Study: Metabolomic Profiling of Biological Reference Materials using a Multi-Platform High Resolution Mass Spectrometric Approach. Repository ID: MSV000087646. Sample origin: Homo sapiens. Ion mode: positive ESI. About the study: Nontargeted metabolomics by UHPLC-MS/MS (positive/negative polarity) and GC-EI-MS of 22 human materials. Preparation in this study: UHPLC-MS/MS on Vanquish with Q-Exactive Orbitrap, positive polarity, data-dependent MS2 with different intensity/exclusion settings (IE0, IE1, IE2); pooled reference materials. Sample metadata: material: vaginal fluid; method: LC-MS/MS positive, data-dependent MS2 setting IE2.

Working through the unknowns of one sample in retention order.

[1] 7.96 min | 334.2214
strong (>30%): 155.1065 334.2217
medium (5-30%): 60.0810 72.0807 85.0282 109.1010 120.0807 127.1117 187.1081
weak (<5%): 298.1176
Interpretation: Small ions: 155.1065 C9H15O2+, 127.1117 C8H15O+, 120.0807 C8H10N+, 109.1010 C8H13+, 85.0282 C4H5O2+, 72.0807 C4H10N+, 60.0810 C3H10N+. Ranked ion formulas (unconfirmed): C16H32NO6+, score 0.48.

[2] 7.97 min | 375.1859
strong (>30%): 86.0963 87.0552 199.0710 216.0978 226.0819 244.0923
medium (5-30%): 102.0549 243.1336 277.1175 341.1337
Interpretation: Fragments: 244.0923 C9H14N3O5+, 226.0819 C9H12N3O4+, 216.0978 C8H14N3O4+. Tentatively Asn-Glu-Ile, CCC(C)C(NC(=O)C(CCC(=O)O)NC(=O)C(N)CC(N)=O)C(=O)O or a related isomer (C15H26N4O7, [M+H]+). Estimated probability 0.52.
Ranked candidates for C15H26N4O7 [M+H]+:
  Asn-Glu-Ile, CCC(C)C(NC(=O)C(CCC(=O)O)NC(=O)C(N)CC(N)=O)C(=O)O: 0.34
  Asn-Glu-Leu, CC(C)CC(NC(=O)C(CCC(=O)O)NC(=O)C(N)CC(N)=O)C(=O)O: 0.03
  none of these: 0.63

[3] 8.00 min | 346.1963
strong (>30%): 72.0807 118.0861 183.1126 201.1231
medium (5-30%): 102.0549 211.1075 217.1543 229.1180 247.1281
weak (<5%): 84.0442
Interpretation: Peaks explained: 201.1231 C9H17N2O3+, 118.0861 C5H12NO2+. Tentatively Glu-Val-Val, CC(C)C(NC(=O)C(NC(=O)C(N)CCC(=O)O)C(C)C)C(=O)O or a related isomer (C15H27N3O6, [M+H]+). Class: Polypeptides. Estimated probability 0.59.
Ranked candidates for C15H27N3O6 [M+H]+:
  Glu-Val-Val, CC(C)C(NC(=O)C(NC(=O)C(N)CCC(=O)O)C(C)C)C(=O)O: 0.59
  none of these: 0.41

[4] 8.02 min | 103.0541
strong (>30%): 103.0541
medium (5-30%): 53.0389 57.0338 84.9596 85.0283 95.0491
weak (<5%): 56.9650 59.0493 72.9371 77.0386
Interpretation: Ion formula C8H7+; adduct and structure open. A better scan would help confirm this.

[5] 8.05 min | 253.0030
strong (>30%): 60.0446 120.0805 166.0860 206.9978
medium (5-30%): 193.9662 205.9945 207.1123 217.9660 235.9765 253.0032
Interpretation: Losses from the precursor: NH3 to 235.9765, CH2O2 to 206.9978.

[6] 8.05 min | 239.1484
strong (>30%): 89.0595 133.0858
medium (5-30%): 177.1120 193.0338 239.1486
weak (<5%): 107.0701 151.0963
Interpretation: Fragments: 177.1120 C8H17O4+, 133.0858 C6H13O3+, 89.0595 C4H9O2+. [M+H]+ of C10H22O6, probably pentaethylene glycol, OCCOCCOCCOCCOCCO. Class: Organooxygen compounds. Estimated probability 0.90.
Ranked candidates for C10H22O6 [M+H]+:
  pentaethylene glycol, OCCOCCOCCOCCOCCO: 0.90
  none of these: 0.10

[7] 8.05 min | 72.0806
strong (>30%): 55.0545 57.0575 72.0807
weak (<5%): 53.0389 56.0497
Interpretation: Losses from the precursor: NH3 to 55.0545. Main product ions: 56.0497 C3H6N+, 55.0545 C4H7+. Ion formula C4H10N+; adduct and structure open. May be an in-source fragment. Estimated probability 1.00.

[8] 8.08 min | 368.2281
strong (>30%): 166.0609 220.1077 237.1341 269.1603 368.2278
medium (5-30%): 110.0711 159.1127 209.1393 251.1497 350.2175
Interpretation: Fragments: 269.1603 C12H21N4O3+, 237.1341 C11H17N4O2+, 220.1077 C11H14N3O2+, 209.1393 C10H17N4O+, 166.0609 C7H8N3O2+, 110.0711 C5H8N3+. Tentatively CC(C)CC(NC(=O)C(Cc1cnc[nH]1)NC(=O)C(N)C(C)C)C(=O)O or a related isomer (C17H29N5O4, [M+H]+). Class: Polypeptides. Estimated probability 0.52.
Ranked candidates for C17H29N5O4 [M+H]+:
  CCC(C)C(NC(=O)C(Cc1cnc[nH]1)NC(=O)C(N)C(C)C)C(=O)O: 0.12
  CC(C)CC(NC(=O)C(Cc1cnc[nH]1)NC(=O)C(N)C(C)C)C(=O)O: 0.12
  none of these: 0.76

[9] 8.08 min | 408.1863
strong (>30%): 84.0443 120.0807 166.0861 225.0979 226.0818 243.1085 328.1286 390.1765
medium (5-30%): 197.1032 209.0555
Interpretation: Losses from the precursor: H2O to 390.1765. Fragments: 390.1765 C18H24N5O5+, 328.1286 C17H18N3O4+, 226.0818 C9H12N3O4+, 166.0861 C9H12NO2+, 120.0807 C8H10N+, 84.0443 C4H6NO+. Tentatively Gln-Asn-Phe, NC(=O)CCC(N)C(=O)NC(CC(N)=O)C(=O)NC(Cc1ccccc1)C(=O)O or a related isomer (C18H25N5O6, [M+H]+). Estimated probability 0.60.
Ranked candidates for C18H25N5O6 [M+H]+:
  Gln-Asn-Phe, NC(=O)CCC(N)C(=O)NC(CC(N)=O)C(=O)NC(Cc1ccccc1)C(=O)O: 0.60
  none of these: 0.40

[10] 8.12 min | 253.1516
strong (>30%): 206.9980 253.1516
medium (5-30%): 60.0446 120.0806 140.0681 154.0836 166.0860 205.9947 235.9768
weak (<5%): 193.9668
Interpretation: Ion formula probably C11H22N2NaO3+. A better scan would help confirm this.

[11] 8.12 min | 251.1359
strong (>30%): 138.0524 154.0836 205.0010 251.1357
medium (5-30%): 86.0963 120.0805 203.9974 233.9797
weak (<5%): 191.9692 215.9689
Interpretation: Ion C11H20N2NaO3+, likely [M+Na]+ of C11H20N2O3; structure open. Class: Carboxylic acids and derivatives. This ion alone may not settle the call. Estimated probability 0.78.

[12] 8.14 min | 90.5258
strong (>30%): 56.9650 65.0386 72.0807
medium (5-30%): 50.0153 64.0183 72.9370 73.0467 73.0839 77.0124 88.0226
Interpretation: Unknown.

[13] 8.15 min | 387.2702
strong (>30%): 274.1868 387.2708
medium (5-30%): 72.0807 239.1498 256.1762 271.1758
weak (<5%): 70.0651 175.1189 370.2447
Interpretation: Peaks explained: 274.1868 C11H24N5O3+, 271.1758 C12H23N4O3+, 256.1762 C11H22N5O2+, 239.1498 C11H19N4O2+, 175.1189 C6H15N4O2+, 72.0807 C4H10N+. Ion C17H35N6O4+, likely [M+H]+ of C17H34N6O4; structure open. Class: Polypeptides. Estimated probability 0.95.
Ranked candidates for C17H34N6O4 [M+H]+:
  Val-Arg-Ile, CCC(C)C(NC(=O)C(CCCN=C(N)N)NC(=O)C(N)C(C)C)C(=O)O: 0.10
  Val-Arg-Leu, CC(C)CC(NC(=O)C(CCCN=C(N)N)NC(=O)C(N)C(C)C)C(=O)O: 0.09
  none of these: 0.81

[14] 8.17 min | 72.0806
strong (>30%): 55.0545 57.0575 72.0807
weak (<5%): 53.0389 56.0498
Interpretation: Losses from the precursor: NH3 to 55.0545. Ion C4H10N+, likely [M+H]+ of C4H9N; structure open. Estimated probability 0.92.
Ranked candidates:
  Pyrrolidine, C1CCNC1 as [M+H]+: 0.19
  1-amino-2-methylpropan-2-ol, CC(C)(O)CN as [M+H-H2O]+: 0.05
  none of these: 0.76

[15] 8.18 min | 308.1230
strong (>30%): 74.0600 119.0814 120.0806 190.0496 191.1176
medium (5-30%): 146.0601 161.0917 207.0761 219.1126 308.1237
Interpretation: Peaks explained: 190.0496 C10H8NO3+, 119.0814 C4H11N2O2+, 74.0600 C3H8NO+. Ion formula probably C14H18N3O5+. Estimated probability 0.61.

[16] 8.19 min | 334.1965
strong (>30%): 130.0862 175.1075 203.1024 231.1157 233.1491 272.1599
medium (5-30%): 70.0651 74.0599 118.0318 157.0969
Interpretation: Fragment formulas: 203.1024 C8H15N2O4+, 175.1075 C7H15N2O3+, 130.0862 C6H12NO2+. Tentatively Thr-Thr-Leu, CC(C)CC(NC(=O)C(NC(=O)C(N)C(C)O)C(C)O)C(=O)O or a related isomer (C14H27N3O6, [M+H]+). Estimated probability 0.51.
Ranked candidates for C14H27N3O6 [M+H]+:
  Thr-Thr-Leu, CC(C)CC(NC(=O)C(NC(=O)C(N)C(C)O)C(C)O)C(=O)O: 0.15
  Thr-Thr-Ile, CCC(C)C(NC(=O)C(NC(=O)C(N)C(C)O)C(C)O)C(=O)O: 0.11
  none of these: 0.74

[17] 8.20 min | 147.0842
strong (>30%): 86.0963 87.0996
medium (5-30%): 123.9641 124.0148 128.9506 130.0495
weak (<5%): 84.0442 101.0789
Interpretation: Ion formula C6H12NO3+; adduct and structure open. What was isolated is the M+1 isotope of that ion.

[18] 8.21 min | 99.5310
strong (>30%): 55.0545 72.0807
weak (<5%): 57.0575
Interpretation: Unassigned.

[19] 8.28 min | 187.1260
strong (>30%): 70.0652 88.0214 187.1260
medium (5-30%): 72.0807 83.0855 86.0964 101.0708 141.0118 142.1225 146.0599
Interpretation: Main product ions: 88.0214 C3H6NS+, 86.0964 C5H12N+, 72.0807 C4H10N+, 70.0652 C4H8N+. Ion C9H19N2S+, likely [M+H]+ of C9H18N2S; structure open. Estimated probability 0.70.

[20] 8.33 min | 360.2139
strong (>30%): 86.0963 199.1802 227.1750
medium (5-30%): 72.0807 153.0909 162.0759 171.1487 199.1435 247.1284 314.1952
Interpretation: Fragment formulas: 199.1802 C11H23N2O+, 86.0963 C5H12N+. Tentatively Leu-Val-Glu, CC(C)CC(N)C(=O)NC(C(=O)NC(CCC(=O)O)C(=O)O)C(C)C or a related isomer (C16H29N3O6, [M+H]+). Estimated probability 0.50.

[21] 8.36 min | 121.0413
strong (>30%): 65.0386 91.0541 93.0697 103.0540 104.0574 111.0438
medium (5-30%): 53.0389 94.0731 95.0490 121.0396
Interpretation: Ion formula probably C5H10ClO+. A better scan would help confirm this.

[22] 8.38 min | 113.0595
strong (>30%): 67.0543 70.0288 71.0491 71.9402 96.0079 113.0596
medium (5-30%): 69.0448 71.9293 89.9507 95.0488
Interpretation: Losses from the precursor: H2O to 95.0488, C2H2O to 71.0491, CH2O2 to 67.0543. Main product ions: 95.0488 C6H7O+, 71.0491 C4H7O+, 67.0543 C5H7+. Ion C6H9O2+, likely [M+H]+ of C6H8O2; structure open.

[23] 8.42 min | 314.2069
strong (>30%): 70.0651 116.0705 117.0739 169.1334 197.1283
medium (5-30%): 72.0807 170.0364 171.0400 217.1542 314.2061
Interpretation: Peaks explained: 169.1334 C9H17N2O+, 116.0705 C5H10NO2+, 70.0651 C4H8N+. Tentatively Pro-Val-Val, CC(C)C(NC(=O)C(NC(=O)C1CCCN1)C(C)C)C(=O)O or a related isomer (C15H27N3O4, [M+H]+). Estimated probability 0.58.
Ranked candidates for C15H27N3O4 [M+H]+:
  Pro-Val-Val, CC(C)C(NC(=O)C(NC(=O)C1CCCN1)C(C)C)C(=O)O: 0.58
  none of these: 0.42

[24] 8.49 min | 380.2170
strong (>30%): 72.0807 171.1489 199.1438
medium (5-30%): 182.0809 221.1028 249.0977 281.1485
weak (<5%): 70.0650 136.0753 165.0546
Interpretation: Assigned ions: 171.1489 C9H19N2O+, 72.0807 C4H10N+. Likely Val-Val-Tyr, CC(C)C(N)C(=O)NC(C(=O)NC(Cc1ccc(O)cc1)C(=O)O)C(C)C or a close isomer (C19H29N3O5, [M+H]+). Class: Polypeptides. Estimated probability 0.71.
Ranked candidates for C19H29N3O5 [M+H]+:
  Val-Val-Tyr, CC(C)C(N)C(=O)NC(C(=O)NC(Cc1ccc(O)cc1)C(=O)O)C(C)C: 0.71
  none of these: 0.29

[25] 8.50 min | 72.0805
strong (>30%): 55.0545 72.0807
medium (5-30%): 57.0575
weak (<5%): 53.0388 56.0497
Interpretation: Losses from the precursor: NH3 to 55.0545. Fragments: 56.0497 C3H6N+, 55.0545 C4H7+. Ion formula C4H10N+; adduct and structure open. May be an in-source fragment. Estimated probability 1.00.

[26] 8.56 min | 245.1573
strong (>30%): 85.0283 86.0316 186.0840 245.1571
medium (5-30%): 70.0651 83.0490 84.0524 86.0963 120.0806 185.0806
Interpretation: Losses from the precursor: C3H9N to 186.0840. Ion formula C12H22NO4+; adduct and structure open. Class: Fatty Acyls. What was isolated is the M+1 isotope of that ion. Estimated probability 0.92.

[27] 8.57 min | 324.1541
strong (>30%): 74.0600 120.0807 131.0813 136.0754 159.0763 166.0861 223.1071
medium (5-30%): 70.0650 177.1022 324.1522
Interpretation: Main product ions: 223.1071 C11H15N2O3+, 166.0861 C9H12NO2+, 159.0763 C6H11N2O3+, 120.0807 C8H10N+. Likely Thr-Gly-Phe, CC(O)C(N)C(=O)NCC(=O)NC(Cc1ccccc1)C(=O)O or a close isomer (C15H21N3O5, [M+H]+). Class: Polypeptides. Estimated probability 0.74.
Ranked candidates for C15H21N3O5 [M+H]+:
  Thr-Gly-Phe, CC(O)C(N)C(=O)NCC(=O)NC(Cc1ccccc1)C(=O)O: 0.74
  none of these: 0.26

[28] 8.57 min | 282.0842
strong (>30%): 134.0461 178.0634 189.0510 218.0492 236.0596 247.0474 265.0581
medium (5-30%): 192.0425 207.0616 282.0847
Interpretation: Losses from the precursor: NH3 to 265.0581, H2O + NH3 to 247.0474. Small ions: 134.0461 C5H4N5+.

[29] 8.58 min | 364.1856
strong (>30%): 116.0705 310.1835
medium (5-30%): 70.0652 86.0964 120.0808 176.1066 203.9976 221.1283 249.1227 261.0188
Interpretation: Ion formula C18H26N3O5+; adduct and structure open. Class: Carboxylic acids and derivatives. A better scan would help confirm this. Estimated probability 0.90.

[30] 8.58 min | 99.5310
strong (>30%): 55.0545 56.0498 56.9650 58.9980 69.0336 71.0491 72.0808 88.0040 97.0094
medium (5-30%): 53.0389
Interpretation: Unknown.
